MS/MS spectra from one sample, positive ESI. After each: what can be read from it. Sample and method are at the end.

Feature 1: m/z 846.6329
strong (>30%): 184.0736
medium (5-30%): 663.5455 [C41H76O4P+] 785.5281 787.5386 789.5796 [C47H82O7P+] 791.5683 844.6086 846.6331 [C50H89NO7P+ precursor]
weak (<5%): 185.0731 639.5824
ID: Ion formula probably C50H89NO7P+. (p = 0.56). RT 10.0 min.

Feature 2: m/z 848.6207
strong (>30%): 184.0741 250.2516 [C17H32N+] 506.4944 [C33H64NO2+]
medium (5-30%): 264.2693 [C18H34N+] 488.4769 507.4932 [C37H63+] 787.5568 [C46H78NO7P+•] 791.5959 [C47H84O7P+] 830.6029 [C49H85NO7P+] 846.6323
ID: Ion formula probably C49H87NO8P+. RT 10.1 min.

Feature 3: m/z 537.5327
strong (>30%): 282.2787 [C18H36NO+]
medium (5-30%): 281.2946 [C18H37N2+] 283.2822 299.3047 [C18H39N2O+]
weak (<5%): 123.0436 254.2462 300.3072 301.3073
ID: [M+H]+ of C34H68N2O2; a weak lead is N-[2-(hexadecanoylamino)ethyl]hexadecanamide, CCCCCCCCCCCCCCCC(=O)NCCNC(=O)CCCCCCCCCCCCCCC or something close to it. (p = 0.67). RT 10.1 min.
Possible structures for C34H68N2O2 [M+H]+ (probability): N-[2-(hexadecanoylamino)ethyl]hexadecanamide, CCCCCCCCCCCCCCCC(=O)NCCNC(=O)CCCCCCCCCCCCCCC (67%); none of these (33%)

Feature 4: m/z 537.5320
strong (>30%): 282.2781 [C18H36NO+]
medium (5-30%): 281.2939 [C18H37N2+] 283.2828 299.3044 [C18H39N2O+] 300.3031
weak (<5%): 134.1335 256.2527 301.3062 430.2278 537.5256
ID: [M+H]+ of C34H68N2O2; a weak lead is N-[2-(hexadecanoylamino)ethyl]hexadecanamide, CCCCCCCCCCCCCCCC(=O)NCCNC(=O)CCCCCCCCCCCCCCC or something close to it. (p = 0.67). RT 10.1 min.
Possible structures for C34H68N2O2 [M+H]+ (probability): N-[2-(hexadecanoylamino)ethyl]hexadecanamide, CCCCCCCCCCCCCCCC(=O)NCCNC(=O)CCCCCCCCCCCCCCC (67%); none of these (33%)

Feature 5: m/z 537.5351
strong (>30%): 282.2784 [C18H36NO+]
medium (5-30%): 281.2937 [C18H37N2+] 283.2823 299.3076 [C18H39N2O+]
weak (<5%): 300.3081
ID: [M+H]+ of C34H68N2O2; a weak lead is N-[2-(hexadecanoylamino)ethyl]hexadecanamide, CCCCCCCCCCCCCCCC(=O)NCCNC(=O)CCCCCCCCCCCCCCC or something close to it. (p = 0.68). RT 10.2 min.
Possible structures for C34H68N2O2 [M+H]+ (probability): N-[2-(hexadecanoylamino)ethyl]hexadecanamide, CCCCCCCCCCCCCCCC(=O)NCCNC(=O)CCCCCCCCCCCCCCC (68%); none of these (32%)

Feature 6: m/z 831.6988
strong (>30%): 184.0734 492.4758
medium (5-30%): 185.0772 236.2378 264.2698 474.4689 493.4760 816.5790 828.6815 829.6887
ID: Probably PC O-40:1, C48H96NO7P, as [M+H]+. The selected precursor is its M+1 isotope peak. (p = 0.84). RT 9.7 min.

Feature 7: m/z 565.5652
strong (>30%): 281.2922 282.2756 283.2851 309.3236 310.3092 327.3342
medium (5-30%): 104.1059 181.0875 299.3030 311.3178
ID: The ion is C36H73N2O2+. This scan alone may not settle the call. RT 10.0 min.

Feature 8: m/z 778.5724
strong (>30%): 184.0738
medium (5-30%): 146.9800 185.0769 361.2718 [C23H37O3+] 363.2897 [C23H39O3+] 385.2726 387.2884 [C25H39O3+] 389.3014 639.5757 [C43H75O3+] 775.5557
ID: Likely formula C45H80NO7P ([M+H]+, ion C45H81NO7P+). This scan alone may not settle the call. (p = 0.90). RT 10.2 min.

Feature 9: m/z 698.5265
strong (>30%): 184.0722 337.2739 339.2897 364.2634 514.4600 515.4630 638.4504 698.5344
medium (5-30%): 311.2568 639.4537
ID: A weak lead: SM 32:1;O2, C37H75N2O6P, [M+Na]+. The selected precursor is its M+1 isotope peak. (p = 0.61). RT 10.2 min.

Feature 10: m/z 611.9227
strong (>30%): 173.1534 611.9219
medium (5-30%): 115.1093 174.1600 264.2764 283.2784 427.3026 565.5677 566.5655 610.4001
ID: By mass alone: 174.1600 C8H20N3O+. Formula: undetermined. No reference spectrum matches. RT 10.2 min.

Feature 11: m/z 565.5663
strong (>30%): 282.2816 [C18H36NO+] 310.3108 [C20H40NO+]
medium (5-30%): 283.2837 299.3062 [C18H39N2O+] 309.2885 [C19H37N2O+] 309.3285 [C20H41N2+] 311.3173 327.3385 [C20H43N2O+] 331.1484 389.1688
ID: [M+H]+ of C36H72N2O2; a weak lead is N-[2-(hexadecanoylamino)ethyl]octadecanamide, CCCCCCCCCCCCCCCCCC(=O)NCCNC(=O)CCCCCCCCCCCCCCC or something close to it. (p = 0.57). RT 10.0 min.
Possible structures for C36H72N2O2 [M+H]+ (probability): N-[2-(hexadecanoylamino)ethyl]octadecanamide, CCCCCCCCCCCCCCCCCC(=O)NCCNC(=O)CCCCCCCCCCCCCCC (57%); none of these (43%)

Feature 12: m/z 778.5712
strong (>30%): 184.0737
medium (5-30%): 185.0794 337.2736 [C21H37O3+] 361.2710 363.2869 385.2801 387.2888 [C25H39O3+] 389.3078 599.4990 776.5588
ID: Likely formula C45H80NO7P ([M+H]+, ion C45H81NO7P+). Class: Glycerophospholipids. This scan alone may not settle the call. (p = 0.89). RT 10.2 min.

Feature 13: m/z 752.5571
strong (>30%): 184.0737 361.2727
medium (5-30%): 203.1812 [C15H23+] 337.2730 362.2784 363.2860 [C21H40NaO3+] 387.2888 390.2753 392.2885 613.5515 [C39H74NaO3+]
ID: Ion formula probably C41H80NNaO7P+. This ion alone may not settle the call. (p = 0.80). RT 9.8 min.

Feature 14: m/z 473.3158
strong (>30%): 249.0676 [C13H14O3P+] 305.1293 [C17H22O3P+] 361.1929 [C21H30O3P+]
medium (5-30%): 183.1061 250.0656 312.2879 362.1878 417.2585 [C25H38O3P+] 418.2634 [C25H39O3P+•] 425.3692
ID: Likely formula C29H45O3P ([M+H]+, ion C29H46O3P+). This scan alone may not settle the call. (p = 0.88). RT 9.8 min.
Possible structures for C29H45O3P [M+H]+ (probability): CC(C)(C)c1ccc(OP(C)(=O)Oc2ccc(C(C)(C)C)cc2C(C)(C)C)c(C(C)(C)C)c1 (22%); bis(2,4-ditert-butylphenyl) methyl phosphite, COP(Oc1ccc(C(C)(C)C)cc1C(C)(C)C)Oc1ccc(C(C)(C)C)cc1C(C)(C)C (12%); Cc1cc(C(C)(C)C)c(OP(O)Oc2ccc(C(C)(C)C)cc2C(C)(C)C)c(C(C)(C)C)c1 (10%); none of these (56%)

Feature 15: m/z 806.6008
strong (>30%): 184.0735
medium (5-30%): 146.9835 [C4H4O4P+] 185.0802 [C9H13O4+] 603.5338 [C39H71O4+] 625.5132 626.5264 627.5313 749.5095 750.5087 751.5168
ID: Ion formula probably C47H85NO7P+. This scan alone may not settle the call. (p = 0.55). RT 10.2 min.

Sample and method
Organism: Homo sapiens
Instrument: maXis
Clinical group: cystic fibrosis
Method: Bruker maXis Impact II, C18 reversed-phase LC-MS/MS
Material: sputum
Extract: ethyl acetate and methanol
Project: Longitudinal CF Sputum Samples
